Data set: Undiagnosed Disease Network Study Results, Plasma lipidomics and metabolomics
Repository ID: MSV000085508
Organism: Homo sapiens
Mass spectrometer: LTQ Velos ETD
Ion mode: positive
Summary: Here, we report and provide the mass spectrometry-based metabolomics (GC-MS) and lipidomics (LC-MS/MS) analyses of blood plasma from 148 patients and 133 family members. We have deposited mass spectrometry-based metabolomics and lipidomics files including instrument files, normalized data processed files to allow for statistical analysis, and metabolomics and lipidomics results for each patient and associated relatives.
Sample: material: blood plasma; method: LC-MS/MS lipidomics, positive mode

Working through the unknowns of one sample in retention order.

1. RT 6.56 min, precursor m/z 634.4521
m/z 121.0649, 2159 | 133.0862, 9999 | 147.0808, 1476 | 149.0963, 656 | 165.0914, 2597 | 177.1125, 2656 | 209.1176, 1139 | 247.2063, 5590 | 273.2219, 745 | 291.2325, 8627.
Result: [M+NH4]+ of C33H60O10; best candidate, uncertain: Nonoxynol-9, CCCCCCCCCc1ccc(OCCOCCOCCOCCOCCOCCOCCOCCOCCO)cc1. Likely class: Phenol ethers. Confidence 0.52.
Peak assignments: 121.0649 C8H9O+; 133.0862 C6H13O3+; 147.0808 C10H11O+; 149.0963 C10H13O+; 165.0914 C10H13O2+; 177.1125 C8H17O4+; 209.1176 C12H17O3+; 247.2063 C17H27O+; 273.2219 C19H29O+; 291.2325 C19H31O2+
Candidates for C33H60O10 [M+NH4]+, with the chance of each: Nonoxynol-9, CCCCCCCCCc1ccc(OCCOCCOCCOCCOCCOCCOCCOCCOCCO)cc1: 0.52; CCC(C)CCC(CC)c1ccc(OCCOCCOCCOCCOCCOCCOCCOCCOCCO)cc1: 0.07; CCC(C)CC(C)(CC)c1ccc(OCCOCCOCCOCCOCCOCCOCCOCCOCCO)cc1: 0.06; CCCCCCC(C)(C)c1ccc(OCCOCCOCCOCCOCCOCCOCCOCCOCCO)cc1: 0.05; other: 0.30

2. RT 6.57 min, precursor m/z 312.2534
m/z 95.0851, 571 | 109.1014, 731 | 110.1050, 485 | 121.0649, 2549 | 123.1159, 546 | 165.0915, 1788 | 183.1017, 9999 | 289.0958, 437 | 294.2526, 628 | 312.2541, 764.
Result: [M+NH4]+ of C18H30O3, probably NP-40, CC(C)(C)CC(C)(C)c1ccc(OCCOCCO)cc1. Confidence 0.73.
Peak assignments: 95.0851 C7H11+; 109.1014 C8H13+; 121.0649 C8H9O+; 165.0915 C10H13O2+; 183.1017 C10H15O3+ (*c1ccc(OCCOCCO)cc1); 312.2541 C18H34NO3+ (precursor)
Candidates for C18H30O3 [M+NH4]+, with the chance of each: NP-40, CC(C)(C)CC(C)(C)c1ccc(OCCOCCO)cc1: 0.73; other: 0.27

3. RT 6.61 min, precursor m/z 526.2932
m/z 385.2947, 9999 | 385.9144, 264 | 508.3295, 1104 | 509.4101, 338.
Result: Best ion formula, uncertain: C27H45NO7P+. This scan alone may not settle the call.
